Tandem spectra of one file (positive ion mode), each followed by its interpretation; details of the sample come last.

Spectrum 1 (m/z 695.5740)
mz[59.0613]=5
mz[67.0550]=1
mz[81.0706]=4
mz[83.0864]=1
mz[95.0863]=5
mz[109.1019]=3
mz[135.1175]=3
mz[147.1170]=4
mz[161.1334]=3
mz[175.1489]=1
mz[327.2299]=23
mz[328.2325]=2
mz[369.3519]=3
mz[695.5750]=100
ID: Tentatively the lipid CE 20:4 (C47H76O2, [M+Na]+). Confidence 0.64. Retention 16.9 min.
Annotated peaks: 67.0550: C5H7+; 81.0706: C6H9+; 83.0864: C6H11+; 95.0863: C7H11+; 109.1019: C8H13+; 135.1175: C10H15+; 147.1170: C11H15+; 161.1334: C12H17+; 175.1489: C13H19+; 327.2299: C20H32NaO2+; 695.5750: precursor

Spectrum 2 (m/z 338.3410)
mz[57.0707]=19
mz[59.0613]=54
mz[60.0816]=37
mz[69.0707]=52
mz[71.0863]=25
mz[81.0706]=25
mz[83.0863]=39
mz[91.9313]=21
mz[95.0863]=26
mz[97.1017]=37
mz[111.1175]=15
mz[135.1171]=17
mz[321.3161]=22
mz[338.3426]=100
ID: C22H44NO+; most likely C22H43NO as [M+H]+. No structure assigned. Confidence 0.81. Retention 16.9 min.
Annotated peaks: 57.0707: C4H9+; 60.0816: C3H10N+; 69.0707: C5H9+; 71.0863: C5H11+; 81.0706: C6H9+; 83.0863: C6H11+; 95.0863: C7H11+; 97.1017: C7H13+; 111.1175: C8H15+; 135.1171: C10H15+; 321.3161: C22H41O+ (NH3 lost); 338.3426: precursor

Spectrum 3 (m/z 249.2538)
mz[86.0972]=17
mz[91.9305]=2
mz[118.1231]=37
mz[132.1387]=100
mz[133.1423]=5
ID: Fragments with one fitting formula: 132.1387 C7H18NO+, 118.1231 C6H16NO+. Retention 16.9 min.

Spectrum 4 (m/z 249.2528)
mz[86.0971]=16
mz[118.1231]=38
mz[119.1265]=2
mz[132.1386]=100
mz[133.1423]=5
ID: Fragments with one fitting formula: 132.1386 C7H18NO+, 118.1231 C6H16NO+. Retention 16.6 min.

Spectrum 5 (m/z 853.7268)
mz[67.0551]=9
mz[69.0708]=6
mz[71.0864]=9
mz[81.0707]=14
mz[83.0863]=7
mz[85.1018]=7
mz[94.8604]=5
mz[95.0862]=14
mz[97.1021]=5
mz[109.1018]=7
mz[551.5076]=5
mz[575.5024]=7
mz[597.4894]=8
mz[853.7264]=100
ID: C53H98NaO6+; most likely C53H98O6 as [M+Na]+. No structure assigned. Likely class: Glycerolipids. Confidence 0.73. Retention 16.6 min.
Annotated peaks: 67.0551: C5H7+; 69.0708: C5H9+; 71.0864: C5H11+; 81.0707: C6H9+; 83.0863: C6H11+; 85.1018: C6H13+; 95.0862: C7H11+; 97.1021: C7H13+; 109.1018: C8H13+; 575.5024: C35H68NaO4+; 597.4894: C37H66NaO4+; 853.7264: precursor

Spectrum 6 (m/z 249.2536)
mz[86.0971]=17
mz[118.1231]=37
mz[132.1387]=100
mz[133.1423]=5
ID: Fragments with one fitting formula: 132.1387 C7H18NO+, 118.1231 C6H16NO+. Retention 17.2 min.

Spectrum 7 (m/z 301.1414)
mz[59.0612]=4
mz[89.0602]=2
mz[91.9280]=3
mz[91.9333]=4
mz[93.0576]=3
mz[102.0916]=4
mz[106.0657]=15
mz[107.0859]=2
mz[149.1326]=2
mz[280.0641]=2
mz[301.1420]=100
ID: Ion formula probably C16H22NaO4+. A better scan would help confirm this. Retention 16.9 min.

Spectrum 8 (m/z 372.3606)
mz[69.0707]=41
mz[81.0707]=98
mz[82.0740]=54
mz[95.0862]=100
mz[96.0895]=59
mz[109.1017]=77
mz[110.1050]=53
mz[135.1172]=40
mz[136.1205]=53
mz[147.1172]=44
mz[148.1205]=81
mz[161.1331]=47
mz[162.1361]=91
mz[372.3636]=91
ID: Fragments with one fitting formula: 161.1331 C12H17+, 147.1172 C11H15+, 135.1172 C10H15+, 109.1017 C8H13+, 95.0862 C7H11+, 81.0707 C6H9+, 69.0707 C5H9+. Retention 17.1 min.

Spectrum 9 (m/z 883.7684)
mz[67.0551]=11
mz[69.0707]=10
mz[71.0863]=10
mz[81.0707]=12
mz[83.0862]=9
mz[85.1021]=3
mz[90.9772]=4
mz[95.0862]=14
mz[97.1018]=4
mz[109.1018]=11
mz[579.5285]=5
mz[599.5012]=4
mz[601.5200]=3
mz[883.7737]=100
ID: C55H104NaO6+; most likely C55H104O6 as [M+Na]+. No structure assigned. Likely class: Glycerolipids. Confidence 0.84. Retention 17.0 min.
Annotated peaks: 67.0551: C5H7+; 69.0707: C5H9+; 71.0863: C5H11+; 81.0707: C6H9+; 83.0862: C6H11+; 85.1021: C6H13+; 95.0862: C7H11+; 97.1018: C7H13+; 109.1018: C8H13+; 599.5012: C37H68NaO4+; 883.7737: precursor

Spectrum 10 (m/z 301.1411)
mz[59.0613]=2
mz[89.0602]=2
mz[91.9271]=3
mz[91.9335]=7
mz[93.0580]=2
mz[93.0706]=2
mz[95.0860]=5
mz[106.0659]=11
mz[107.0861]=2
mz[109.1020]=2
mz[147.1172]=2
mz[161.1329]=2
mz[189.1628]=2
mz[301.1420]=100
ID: Ion formula probably C16H22NaO4+. A better scan would help confirm this. Retention 17.1 min.

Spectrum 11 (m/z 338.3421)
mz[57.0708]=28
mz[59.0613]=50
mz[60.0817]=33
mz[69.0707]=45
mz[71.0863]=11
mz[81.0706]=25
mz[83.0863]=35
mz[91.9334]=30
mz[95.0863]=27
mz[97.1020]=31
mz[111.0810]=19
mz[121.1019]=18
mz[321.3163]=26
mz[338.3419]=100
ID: C22H44NO+; most likely C22H43NO as [M+H]+. No structure assigned. Confidence 0.80. Retention 17.2 min.
Annotated peaks: 57.0708: C4H9+; 60.0817: C3H10N+; 69.0707: C5H9+; 71.0863: C5H11+; 81.0706: C6H9+; 83.0863: C6H11+; 95.0863: C7H11+; 97.1020: C7H13+; 111.0810: C7H11O+; 121.1019: C9H13+; 321.3163: C22H41O+ (NH3 lost); 338.3419: precursor

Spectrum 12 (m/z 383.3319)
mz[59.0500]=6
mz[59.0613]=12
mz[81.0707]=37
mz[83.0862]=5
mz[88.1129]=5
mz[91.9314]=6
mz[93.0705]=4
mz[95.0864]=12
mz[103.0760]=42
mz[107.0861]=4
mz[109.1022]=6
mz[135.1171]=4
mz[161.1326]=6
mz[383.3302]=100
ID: Ion formula probably C27H43O+. A better scan would help confirm this. Confidence 0.82. Retention 17.3 min.
Annotated peaks: 59.0500: C3H7O+; 81.0707: C6H9+; 83.0862: C6H11+; 93.0705: C7H9+; 95.0864: C7H11+; 107.0861: C8H11+; 109.1022: C8H13+; 135.1171: C10H15+; 161.1326: C12H17+; 383.3302: precursor

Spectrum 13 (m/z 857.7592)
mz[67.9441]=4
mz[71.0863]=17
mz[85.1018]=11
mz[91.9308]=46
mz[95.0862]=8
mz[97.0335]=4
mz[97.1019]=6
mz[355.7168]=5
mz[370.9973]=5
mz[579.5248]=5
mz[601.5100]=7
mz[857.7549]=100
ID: Composition C53H102NaO6+; not identified further. A better scan would help confirm this. Retention 17.3 min.

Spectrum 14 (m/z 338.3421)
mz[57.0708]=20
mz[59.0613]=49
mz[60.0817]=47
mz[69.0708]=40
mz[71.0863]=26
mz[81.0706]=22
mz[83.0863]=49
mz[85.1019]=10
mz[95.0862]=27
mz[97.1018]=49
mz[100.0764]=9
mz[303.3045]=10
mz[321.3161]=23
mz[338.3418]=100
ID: C22H44NO+; most likely C22H43NO as [M+H]+. No structure assigned. Confidence 0.81. Retention 16.8 min.
Annotated peaks: 57.0708: C4H9+; 60.0817: C3H10N+; 69.0708: C5H9+; 71.0863: C5H11+; 81.0706: C6H9+; 83.0863: C6H11+; 85.1019: C6H13+; 95.0862: C7H11+; 97.1018: C7H13+; 100.0764: C5H10NO+; 303.3045: C22H39+ (H2O + NH3 lost); 321.3161: C22H41O+ (NH3 lost); 338.3418: precursor

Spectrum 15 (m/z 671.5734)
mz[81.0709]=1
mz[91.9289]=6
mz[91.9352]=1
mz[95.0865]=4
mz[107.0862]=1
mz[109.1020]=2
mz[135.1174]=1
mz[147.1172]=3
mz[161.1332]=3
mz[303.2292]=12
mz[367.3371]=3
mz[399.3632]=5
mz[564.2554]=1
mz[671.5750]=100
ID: C45H76NaO2+; most likely C45H76O2 as [M+Na]+. No structure assigned. Confidence 0.88. Retention 17.1 min.
Annotated peaks: 81.0709: C6H9+; 95.0865: C7H11+; 107.0862: C8H11+; 109.1020: C8H13+; 135.1174: C10H15+; 147.1172: C11H15+; 161.1332: C12H17+; 303.2292: C18H32NaO2+; 671.5750: precursor

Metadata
Source: Homo sapiens
Instrument: Q-Exactive
Preparation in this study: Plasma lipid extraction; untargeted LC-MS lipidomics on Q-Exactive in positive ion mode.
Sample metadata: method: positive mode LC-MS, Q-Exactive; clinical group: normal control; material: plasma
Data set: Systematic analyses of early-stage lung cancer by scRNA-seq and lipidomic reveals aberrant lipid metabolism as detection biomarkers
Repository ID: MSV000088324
